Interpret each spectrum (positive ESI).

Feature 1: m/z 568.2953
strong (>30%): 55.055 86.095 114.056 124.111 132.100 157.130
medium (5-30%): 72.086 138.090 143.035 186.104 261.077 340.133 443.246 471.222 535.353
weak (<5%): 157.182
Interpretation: Small ions: 114.056 C5H8NO2+, 86.095 C5H12N+, 55.055 C4H7+. Possible markers: 86.095 (leucine or isoleucine immonium). RT 1034 s.

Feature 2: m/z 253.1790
strong (>30%): 105.071 [C8H9+]
medium (5-30%): 107.085 [C8H11+] 121.102 [C9H13+] 133.092 143.075 194.096 235.159
weak (<5%): 113.889
Interpretation: Ion formula probably C15H25O3+. RT 1063 s.

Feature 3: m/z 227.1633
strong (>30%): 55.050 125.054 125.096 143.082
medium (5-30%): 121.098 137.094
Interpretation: Ion formula probably C13H23O3+. A better scan would help confirm this. Much of the strong signal is not assigned to this ion. RT 1127 s.

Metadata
Organism: Nocardia sp.
MS platform: 6530A Q-TOF LC/MS
Latitude and longitude as deposited: 26.59 N, 102.03 W
Strain: CC216A
Dataset: Mexican Actinobacterial Isolates
Tags: Streptomyces, Nocardia, Natural products
